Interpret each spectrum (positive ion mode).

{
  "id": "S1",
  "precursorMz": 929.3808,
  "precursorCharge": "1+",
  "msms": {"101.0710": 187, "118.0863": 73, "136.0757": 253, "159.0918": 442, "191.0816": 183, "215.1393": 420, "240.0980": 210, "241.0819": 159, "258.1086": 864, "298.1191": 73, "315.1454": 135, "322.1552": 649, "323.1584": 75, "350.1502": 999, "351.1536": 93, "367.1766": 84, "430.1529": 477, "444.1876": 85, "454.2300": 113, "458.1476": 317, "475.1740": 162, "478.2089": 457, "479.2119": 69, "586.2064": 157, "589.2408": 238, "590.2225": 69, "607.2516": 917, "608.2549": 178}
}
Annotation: Small ions: 159.0918 C10H11N2+, 136.0757 C8H10NO+, 118.0863 C5H12NO2+, 101.0710 C4H9N2O+. Often a marker: 159.0918 (tryptophan immonium), 136.0757 (tyrosine immonium); isomers are possible. It comes off at 3.5 min.

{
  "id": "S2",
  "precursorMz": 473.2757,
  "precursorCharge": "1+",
  "msms": {"104.0530": 246, "116.0708": [219, "C5H10NO2+"], "120.0808": [167, "C8H10N+"], "122.0601": [999, "C7H8NO+"], "130.0861": [129, "C6H12NO2+"], "133.0318": 129, "170.0967": [164, "C12H12N+"], "183.1492": [172, "C10H19N2O+"], "185.1649": [146, "C10H21N2O+"], "188.1070": [180, "C12H14NO+"], "201.1233": [221, "C9H17N2O3+"], "208.1336": [252, "C12H18NO2+"], "210.1602": [223, "C11H20N3O+"], "211.1443": [200, "C11H19N2O2+"], "215.1181": [168, "C13H15N2O+"], "215.1395": [176, "C10H19N2O3+"], "221.1287": [853, "C12H17N2O2+"], "225.1596": [143, "C12H21N2O2+"], "229.1549": [615, "C11H21N2O3+"], "235.1556": [198, "C12H19N4O+"], "246.0793": [145, "C16H10N2O+•"], "249.1235": [660, "C13H17N2O3+"], "261.1270": 675, "263.1391": [295, "C14H19N2O3+"], "324.2283": [438, "C17H30N3O3+"], "326.1211": 310, "357.1817": [343, "C20H25N2O4+"], "360.1924": [128, "C19H26N3O4+"]}
}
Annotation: Best ion formula, uncertain: C25H37N4O5+. It comes off at 3.5 min.

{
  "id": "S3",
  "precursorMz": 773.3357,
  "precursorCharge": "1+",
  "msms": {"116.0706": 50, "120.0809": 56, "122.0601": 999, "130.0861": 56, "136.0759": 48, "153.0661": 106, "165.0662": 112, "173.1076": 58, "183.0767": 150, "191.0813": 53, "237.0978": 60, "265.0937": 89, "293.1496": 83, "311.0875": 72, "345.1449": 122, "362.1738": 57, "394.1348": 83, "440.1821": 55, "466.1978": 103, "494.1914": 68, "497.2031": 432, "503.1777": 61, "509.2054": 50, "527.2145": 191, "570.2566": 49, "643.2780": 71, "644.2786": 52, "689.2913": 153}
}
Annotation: Small ions: 173.1076 C11H13N2+, 153.0661 C7H9N2O2+, 130.0861 C6H12NO2+, 122.0601 C7H8NO+, 120.0809 C8H10N+, 116.0706 C5H10NO2+. It comes off at 3.5 min.

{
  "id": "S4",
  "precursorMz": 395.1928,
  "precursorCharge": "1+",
  "msms": {"181.0973": [185, "C9H13N2O2+"], "199.1078": [139, "C9H15N2O3+"], "222.1603": [48, "C12H20N3O+"], "250.1553": [371, "C13H20N3O2+"], "278.1502": [999, "C14H20N3O3+"], "279.1538": 82, "306.1451": [132, "C15H20N3O4+"]}
}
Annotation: Ion C18H27N4O6+, likely [M+H]+ of C18H26N4O6; structure open. It comes off at 3.6 min.

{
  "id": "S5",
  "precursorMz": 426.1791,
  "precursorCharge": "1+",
  "msms": {"132.0809": [73, "C9H10N+"], "141.1023": [309, "C7H13N2O+"], "159.0919": [986, "C10H11N2+"], "160.0951": 53, "187.0867": [135, "C11H11N2O+"], "188.0707": [523, "C11H10NO2+"], "194.0942": [144, "C7H17NO3P+"], "205.0973": [999, "C11H13N2O2+"], "206.1008": 60, "254.1655": [91, "C16H20N3+"], "272.1760": [929, "C16H22N3O+"], "273.1796": 82, "300.1709": [250, "C17H22N3O2+"], "318.1815": [802, "C17H24N3O3+"], "319.1848": 83, "380.1737": [101, "C18H27N3O4P+"]}
}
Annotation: [M+H]+ of C19H28N3O6P; a weak lead is CCOP(=O)(O)NC(CC(C)C)C(=O)NC(Cc1c[nH]c2ccccc12)C(=O)O or something close to it. Class: Carboxylic acids and derivatives. It comes off at 3.6 min.
Structure candidates for C19H28N3O6P [M+H]+, most likely first: CCOP(=O)(O)NC(CC(C)C)C(=O)NC(Cc1c[nH]c2ccccc12)C(=O)O: 0.35 | something else: 0.65

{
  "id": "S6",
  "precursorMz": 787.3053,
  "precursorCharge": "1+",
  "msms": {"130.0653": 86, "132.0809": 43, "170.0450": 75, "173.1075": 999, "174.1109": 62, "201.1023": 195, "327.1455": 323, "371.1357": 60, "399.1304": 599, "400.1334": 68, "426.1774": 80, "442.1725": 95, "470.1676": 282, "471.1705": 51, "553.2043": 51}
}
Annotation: Small ions: 173.1075 C11H13N2+, 170.0450 C7H8NO4+, 130.0653 C9H8N+. It comes off at 3.6 min.

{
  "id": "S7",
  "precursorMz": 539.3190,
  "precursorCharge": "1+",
  "msms": {"132.1017": [50, "C6H14NO2+"], "143.1179": [42, "C7H15N2O+"], "171.1129": [63, "C8H15N2O2+"], "193.0974": [62, "C10H13N2O2+"], "195.1130": [95, "C10H15N2O2+"], "212.1395": [71, "C10H18N3O2+"], "221.0923": [584, "C11H13N2O3+"], "231.1706": [49, "C11H23N2O3+"], "236.1396": [96, "C12H18N3O2+"], "238.1189": [226, "C11H16N3O3+"], "264.1346": [412, "C13H18N3O3+"], "281.1612": [498, "C13H21N4O3+"], "282.1640": 42, "292.1295": [690, "C14H18N3O4+"], "293.1341": 54, "293.1612": [119, "C14H21N4O3+"], "294.1646": 139, "309.1561": [999, "C14H21N4O4+"], "310.1596": 106, "322.1599": 75, "363.2032": [181, "C18H27N4O4+"], "391.1975": [55, "C19H27N4O5+"], "408.2241": [125, "C19H30N5O5+"], "495.2720": 43, "521.3091": [69, "C25H41N6O6+"]}
}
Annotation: Best ion formula, uncertain: C25H43N6O7+. It comes off at 3.6 min.

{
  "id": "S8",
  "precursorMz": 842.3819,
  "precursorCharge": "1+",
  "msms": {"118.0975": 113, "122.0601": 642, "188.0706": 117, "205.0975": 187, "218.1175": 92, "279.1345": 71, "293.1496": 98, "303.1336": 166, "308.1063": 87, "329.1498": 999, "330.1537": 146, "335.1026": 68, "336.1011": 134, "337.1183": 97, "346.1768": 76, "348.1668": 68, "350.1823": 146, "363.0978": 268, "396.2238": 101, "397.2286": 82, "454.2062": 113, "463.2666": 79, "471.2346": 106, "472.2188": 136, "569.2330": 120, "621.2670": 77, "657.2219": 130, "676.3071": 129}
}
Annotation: Small ions: 122.0601 C7H8NO+, 118.0975 C4H12N3O+. It comes off at 3.6 min.

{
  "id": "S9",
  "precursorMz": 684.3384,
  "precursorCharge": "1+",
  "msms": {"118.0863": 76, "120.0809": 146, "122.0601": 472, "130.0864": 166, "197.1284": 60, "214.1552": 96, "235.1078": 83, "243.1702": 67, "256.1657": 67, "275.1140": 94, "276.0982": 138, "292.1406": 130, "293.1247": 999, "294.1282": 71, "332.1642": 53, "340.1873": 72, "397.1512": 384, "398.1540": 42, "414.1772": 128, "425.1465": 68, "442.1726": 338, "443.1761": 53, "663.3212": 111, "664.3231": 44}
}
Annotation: Small ions: 130.0864 C6H12NO2+, 122.0601 C7H8NO+, 120.0809 C8H10N+, 118.0863 C5H12NO2+. It comes off at 3.7 min.

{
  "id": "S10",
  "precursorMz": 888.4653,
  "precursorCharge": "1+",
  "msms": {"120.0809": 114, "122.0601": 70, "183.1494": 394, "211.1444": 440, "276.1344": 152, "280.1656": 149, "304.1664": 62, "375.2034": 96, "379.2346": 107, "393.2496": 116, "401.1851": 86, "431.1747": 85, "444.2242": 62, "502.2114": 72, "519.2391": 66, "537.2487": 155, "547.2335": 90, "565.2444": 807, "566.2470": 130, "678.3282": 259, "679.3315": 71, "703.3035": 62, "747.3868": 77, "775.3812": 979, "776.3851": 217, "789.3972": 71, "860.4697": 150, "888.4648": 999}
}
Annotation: Precursor loses CO to 860.4697. Small ions: 122.0601 C7H8NO+, 120.0809 C8H10N+. It comes off at 3.7 min.

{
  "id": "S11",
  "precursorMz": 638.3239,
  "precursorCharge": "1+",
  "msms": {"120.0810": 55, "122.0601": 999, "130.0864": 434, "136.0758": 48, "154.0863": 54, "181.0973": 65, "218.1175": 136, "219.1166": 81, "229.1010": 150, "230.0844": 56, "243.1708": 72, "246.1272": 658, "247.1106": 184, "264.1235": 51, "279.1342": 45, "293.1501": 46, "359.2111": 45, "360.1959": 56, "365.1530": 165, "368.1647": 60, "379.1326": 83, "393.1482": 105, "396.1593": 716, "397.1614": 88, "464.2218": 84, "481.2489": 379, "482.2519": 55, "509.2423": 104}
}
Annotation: Small ions: 154.0863 C8H12NO2+, 130.0864 C6H12NO2+, 122.0601 C7H8NO+, 120.0810 C8H10N+. It comes off at 3.7 min.

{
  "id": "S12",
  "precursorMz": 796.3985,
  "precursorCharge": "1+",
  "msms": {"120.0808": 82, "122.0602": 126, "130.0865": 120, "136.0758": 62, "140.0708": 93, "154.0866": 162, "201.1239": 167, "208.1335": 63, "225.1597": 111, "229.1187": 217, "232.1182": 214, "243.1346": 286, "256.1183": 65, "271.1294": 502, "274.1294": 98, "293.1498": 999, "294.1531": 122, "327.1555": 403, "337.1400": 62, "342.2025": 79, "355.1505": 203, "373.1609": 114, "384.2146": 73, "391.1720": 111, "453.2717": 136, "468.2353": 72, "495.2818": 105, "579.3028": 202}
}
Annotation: Small ions: 154.0866 C8H12NO2+, 140.0708 C7H10NO2+, 136.0758 C8H10NO+, 130.0865 C6H12NO2+, 122.0602 C7H8NO+, 120.0808 C8H10N+. It comes off at 3.7 min.

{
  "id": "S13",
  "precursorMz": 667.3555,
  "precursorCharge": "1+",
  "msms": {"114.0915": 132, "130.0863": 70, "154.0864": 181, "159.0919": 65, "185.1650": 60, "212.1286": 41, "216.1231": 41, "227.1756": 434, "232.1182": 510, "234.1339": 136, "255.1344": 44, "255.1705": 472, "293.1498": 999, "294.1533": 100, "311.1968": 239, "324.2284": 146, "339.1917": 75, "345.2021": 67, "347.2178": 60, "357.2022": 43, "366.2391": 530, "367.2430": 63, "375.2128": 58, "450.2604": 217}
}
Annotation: Formula candidates: C32H51N4O11+ (100% of fragment height). Small ions: 159.0919 C10H11N2+, 154.0864 C8H12NO2+, 130.0863 C6H12NO2+, 114.0915 C6H12NO+. It comes off at 3.7 min.

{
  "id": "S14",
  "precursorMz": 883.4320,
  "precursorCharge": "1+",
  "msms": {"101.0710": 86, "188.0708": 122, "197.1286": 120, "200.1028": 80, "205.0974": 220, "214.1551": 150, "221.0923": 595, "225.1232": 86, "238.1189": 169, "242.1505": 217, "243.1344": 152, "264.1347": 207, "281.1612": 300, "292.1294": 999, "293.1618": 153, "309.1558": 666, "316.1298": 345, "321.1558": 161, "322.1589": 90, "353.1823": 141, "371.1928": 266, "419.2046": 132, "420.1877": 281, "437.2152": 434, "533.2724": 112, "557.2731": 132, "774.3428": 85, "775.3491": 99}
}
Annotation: Small ions: 101.0710 C4H9N2O+. It comes off at 3.8 min.

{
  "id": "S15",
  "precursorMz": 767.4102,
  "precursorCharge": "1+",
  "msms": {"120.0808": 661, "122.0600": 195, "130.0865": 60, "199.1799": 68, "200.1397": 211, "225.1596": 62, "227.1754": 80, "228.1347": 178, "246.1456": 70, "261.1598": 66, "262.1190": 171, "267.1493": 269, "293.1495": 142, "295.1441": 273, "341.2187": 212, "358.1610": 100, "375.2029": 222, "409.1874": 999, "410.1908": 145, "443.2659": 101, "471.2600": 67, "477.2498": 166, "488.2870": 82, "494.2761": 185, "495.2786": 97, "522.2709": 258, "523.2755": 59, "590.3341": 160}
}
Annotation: Small ions: 130.0865 C6H12NO2+, 122.0600 C7H8NO+, 120.0808 C8H10N+. Often a marker: 120.0808 (phenylalanine immonium); isomers are possible. It comes off at 3.8 min.

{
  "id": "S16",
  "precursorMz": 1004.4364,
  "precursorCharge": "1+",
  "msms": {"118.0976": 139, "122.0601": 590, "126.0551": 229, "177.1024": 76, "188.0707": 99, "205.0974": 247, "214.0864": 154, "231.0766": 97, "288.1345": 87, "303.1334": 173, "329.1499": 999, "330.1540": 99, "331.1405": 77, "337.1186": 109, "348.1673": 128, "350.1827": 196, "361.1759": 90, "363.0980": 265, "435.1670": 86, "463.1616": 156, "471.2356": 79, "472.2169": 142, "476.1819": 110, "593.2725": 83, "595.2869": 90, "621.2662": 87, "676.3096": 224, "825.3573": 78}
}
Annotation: Small ions: 126.0551 C6H8NO2+, 122.0601 C7H8NO+, 118.0976 C4H12N3O+. It comes off at 3.9 min.

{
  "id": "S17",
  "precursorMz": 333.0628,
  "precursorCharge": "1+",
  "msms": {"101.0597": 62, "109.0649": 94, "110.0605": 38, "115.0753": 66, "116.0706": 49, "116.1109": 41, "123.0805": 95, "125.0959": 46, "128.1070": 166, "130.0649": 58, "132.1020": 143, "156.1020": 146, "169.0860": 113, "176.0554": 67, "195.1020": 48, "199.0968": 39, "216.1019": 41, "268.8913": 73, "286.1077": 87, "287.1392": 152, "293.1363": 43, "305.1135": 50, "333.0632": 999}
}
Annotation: The ion is C12H14N4NaO4S+. Another ion of the same compound would help confirm this. It comes off at 3.9 min.

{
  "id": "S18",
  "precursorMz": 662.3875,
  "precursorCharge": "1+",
  "msms": {"229.1549": [88, "C11H21N2O3+"], "234.1239": [416, "C12H16N3O2+"], "249.1711": [297, "C13H21N4O+"], "277.1661": [999, "C14H21N4O2+"], "278.1697": 71, "342.2390": [63, "C17H32N3O4+"], "362.2553": 66, "390.2503": 367, "391.2537": 46}
}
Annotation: Best ion formula, uncertain: C32H52N7O8+. Another ion of the same compound would help confirm this. It comes off at 3.9 min.

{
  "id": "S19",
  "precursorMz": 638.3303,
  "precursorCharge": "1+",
  "msms": {"120.0809": [98, "C8H10N+"], "122.0601": [71, "C7H8NO+"], "136.0757": [51, "C8H10NO+"], "141.1024": [90, "C7H13N2O+"], "183.1242": [141, "C8H15N4O+"], "243.1494": [51, "C15H19N2O+"], "261.1274": [43, "C19H17O+"], "265.1549": [40, "C14H21N2O3+"], "270.1241": [58, "C15H16N3O2+"], "285.1710": 78, "313.1658": 97, "346.1876": 114, "432.2409": [69, "C25H30N5O2+"], "460.2339": 53, "495.2720": [292, "C26H35N6O4+"], "496.2748": 49, "577.3132": [73, "C31H41N6O5+"], "594.3403": [999, "C31H44N7O5+"], "595.3435": 246, "638.3303": [272, "C32H44N7O7+ (precursor)"]}
}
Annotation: Best ion formula, uncertain: C32H44N7O7+. It comes off at 3.9 min.

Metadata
Organism or sample type: Tumebacillus sp. BK434
Acquired on: Q Exactive
Strain: Tumebacillus sp. BK434
Extract: methanol-water (1:1)
Material: culture supernatant
Medium: R2A
Method: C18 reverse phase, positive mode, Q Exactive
Dataset: Populus trees 153 microbial isolates
